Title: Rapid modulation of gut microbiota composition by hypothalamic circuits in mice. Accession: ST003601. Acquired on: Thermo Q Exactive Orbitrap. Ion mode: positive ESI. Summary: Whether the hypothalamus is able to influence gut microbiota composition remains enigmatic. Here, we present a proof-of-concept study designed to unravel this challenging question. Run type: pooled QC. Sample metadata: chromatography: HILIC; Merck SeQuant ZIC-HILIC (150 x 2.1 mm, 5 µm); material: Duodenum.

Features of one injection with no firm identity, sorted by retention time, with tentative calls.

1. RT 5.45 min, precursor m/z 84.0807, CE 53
strong (>30%): 84.0808 [precursor] 56.0497 [C3H6N+ loss of C2H4]
medium (5-30%): 53.0027 54.9493
Annotation: C5H10N+; most likely C5H9N as [M+H]+. No structure assigned. Estimated probability 0.77. The spectrum may be mixed.
Possible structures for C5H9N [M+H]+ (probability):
- Pentanenitrile, CCCCC#N, p=0.33
- 2-Methylbutyronitrile, CCC(C)C#N, p=0.03
- something else, p=0.64

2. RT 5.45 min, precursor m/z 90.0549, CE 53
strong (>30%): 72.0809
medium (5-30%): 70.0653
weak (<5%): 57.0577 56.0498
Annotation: The ion is C3H8NO2+. Much of the strong signal is not assigned to this ion. The spectrum may be mixed.

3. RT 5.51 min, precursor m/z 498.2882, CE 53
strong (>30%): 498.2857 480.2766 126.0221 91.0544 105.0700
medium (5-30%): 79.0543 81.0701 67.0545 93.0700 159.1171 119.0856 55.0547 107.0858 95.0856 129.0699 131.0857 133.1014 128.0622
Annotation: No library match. Formula: undetermined. Small ions: 159.1171 C12H15+, 133.1014 C10H13+, 131.0857 C10H11+, 129.0699 C10H9+, 119.0856 C9H11+, 107.0858 C8H11+, 105.0700 C8H9+, 95.0856 C7H11+, 93.0700 C7H9+, 91.0544 C7H7+, 81.0701 C6H9+, 79.0543 C6H7+, 67.0545 C5H7+, 55.0547 C4H7+. Often a marker: 91.0544 (benzyl or tropylium); isomers are possible.

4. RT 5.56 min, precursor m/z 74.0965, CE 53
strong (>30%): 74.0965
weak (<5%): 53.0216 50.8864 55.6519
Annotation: The ion is C4H12N+. A better scan would help confirm this.

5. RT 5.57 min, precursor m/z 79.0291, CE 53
strong (>30%): 52.0187 [C3H2N+ loss of HCN]
medium (5-30%): 79.0291 [precursor] 73.0968 68.2660 55.2883 57.7256 66.9691 51.8596
Annotation: C4H3N2+; most likely C4H2N2 as [M+H]+. No structure assigned. Estimated probability 0.75.
Possible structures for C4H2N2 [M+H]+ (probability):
- fumaronitrile, N#CC=CC#N, p=0.13
- something else, p=0.87

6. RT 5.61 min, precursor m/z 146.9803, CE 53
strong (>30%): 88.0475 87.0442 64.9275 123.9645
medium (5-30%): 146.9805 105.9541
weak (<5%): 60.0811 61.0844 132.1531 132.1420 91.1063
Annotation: Reads as inorganic or metal-containing ion. A better scan would help confirm this. Estimated probability 0.78. The spectrum may be mixed.

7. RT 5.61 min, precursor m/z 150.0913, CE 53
strong (>30%): 150.0916 [precursor]
medium (5-30%): 126.0551 109.0523 [C6H7NO+•] 80.0494 [C5H6N+ loss of C4H6O] 120.0446 [C7H6NO+ loss of C2H6] 60.9911
weak (<5%): 81.0577 108.0445 [C6H6NO+ loss of C3H6] 133.0323 122.0603 [C7H8NO+ loss of C2H4] 61.0108 53.0389 [C4H5+ loss of C5H7NO] 56.0499 [C3H6N+ loss of C6H6O] 87.0067
Annotation: The ion is C9H12NO+. Estimated probability 0.97.

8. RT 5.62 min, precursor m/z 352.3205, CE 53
strong (>30%): 352.3210 [precursor] 72.0809 [C4H10N+]
medium (5-30%): 92.0044 90.0915 [C4H12NO+] 67.0544 [C5H7+] 79.0543 [C6H7+] 81.0698 [C6H9+] 95.0856 [C7H11+] 70.0653 [C4H8N+] 264.7869 176.0092 102.9048 143.1000 246.1280 113.0882 58.9154 71.9864 50.0226
Annotation: C22H42NO2+; most likely C22H41NO2 as [M+H]+. No structure assigned. Estimated probability 0.89.
Possible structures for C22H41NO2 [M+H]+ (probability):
- 2-(dimethylamino)ethyl (9Z,12Z)-octadeca-9,12-dienoate, CCCCCC=CCC=CCCCCCCCC(=O)OCCN(C)C, p=0.25
- CCCCCC=CCC=CCCCCCCCC(=O)OC(C)N(C)C (in silico), p=0.07
- something else, p=0.68

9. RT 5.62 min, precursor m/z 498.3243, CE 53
strong (>30%): 126.0221 [C2H8NO3S+] 480.2746 91.0543 [C7H7+] 105.0701 [C8H9+] 79.0543 [C6H7+] 67.0545 [C5H7+] 81.0700 [C6H9+] 93.0698 [C7H9+]
medium (5-30%): 119.0855 [C9H11+] 128.0627 [C10H8+•] 95.0857 [C7H11+] 55.0548 [C4H7+] 131.0862 [C10H11+] 159.1181 95.0494 [C6H7O+] 142.0785 [C11H10+•] 143.0864 [C11H11+] 145.1018 [C11H13+]
Annotation: Ion formula probably C27H48NO5S+. The call may need more than this one scan. Estimated probability 0.72. The spectrum may be mixed.
Possible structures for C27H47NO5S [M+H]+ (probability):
- CC(CCC(=O)NCCS(C)=O)C1CCC2C3C(O)C(O)C4CC(O)CCC4(C)C3CCC12C (in silico), p=0.11
- CC(CCC(=O)NCCS(C)=O)C1CCC2C3C(O)CC4CC(O)CCC4(C)C3CC(O)C12C, p=0.03
- something else, p=0.86

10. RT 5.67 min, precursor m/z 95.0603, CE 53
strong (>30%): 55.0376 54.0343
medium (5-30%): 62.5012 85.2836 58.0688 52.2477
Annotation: The ion is C5H7N2+. Much of the strong signal is not assigned to this ion.

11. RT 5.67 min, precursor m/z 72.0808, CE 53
strong (>30%): 72.0809 [precursor] 57.0577
medium (5-30%): 56.0498 [C3H6N+ loss of CH4] 70.0655
weak (<5%): 55.0547 [C4H7+ loss of NH3] 52.4586 56.0471 58.7539
Annotation: C4H10N+; most likely C4H9N as [M+H]+. No structure assigned. Likely class: Organonitrogen compounds. Estimated probability 0.87.

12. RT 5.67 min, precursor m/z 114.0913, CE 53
strong (>30%): 58.0655 [C3H8N+ loss of C3H4O] 114.0917 [precursor] 86.0713 104.0816
medium (5-30%): 72.0444 [C3H6NO+ loss of C3H6] 92.0048
Annotation: C6H12NO+; most likely C6H11NO as [M+H]+. No structure assigned. Estimated probability 0.78. The spectrum may be mixed.

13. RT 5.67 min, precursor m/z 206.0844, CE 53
strong (>30%): 148.0427 [C5H10NO2S+ loss of C3H6O] 58.9955 [C2H3S+] 59.0496 [C3H7O+] 86.0062 [C3H4NS+] 165.0779 85.0111 [C4H5S+]
medium (5-30%): 92.0051 142.0334 92.0001 102.0376 [C4H8NS+] 55.0182 [C3H3O+] 93.9376 132.0123 [C4H6NO2S+ loss of C4H10O] 54.9895
Annotation: C8H16NO3S+; most likely C8H15NO3S as [M+H]+. No structure assigned. Likely class: Carboxylic acids and derivatives. Estimated probability 0.86.
Possible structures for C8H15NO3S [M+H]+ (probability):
- CC(=O)CC(C)NC(CS)C(=O)O, p=0.22
- CC(O)C(C)C1NC(C(=O)O)CS1 (in silico), p=0.06
- something else, p=0.72

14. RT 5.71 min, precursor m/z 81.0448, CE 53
strong (>30%): 54.0342 [C3H4N+ loss of HCN] 81.0448 [precursor] 53.9979
weak (<5%): 62.9669 55.0747
Annotation: Ion formula probably C4H5N2+. Estimated probability 0.77.
Possible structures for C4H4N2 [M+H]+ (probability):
- Pyrimidine, c1cncnc1, p=0.35
- Pyrazine, c1cnccn1, p=0.07
- Pyridazine, c1ccnnc1, p=0.03
- something else, p=0.55

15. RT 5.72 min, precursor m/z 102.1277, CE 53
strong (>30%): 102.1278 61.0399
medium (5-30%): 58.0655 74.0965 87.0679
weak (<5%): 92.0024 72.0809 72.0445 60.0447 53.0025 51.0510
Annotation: The ion is C6H16N+. A better scan would help confirm this.
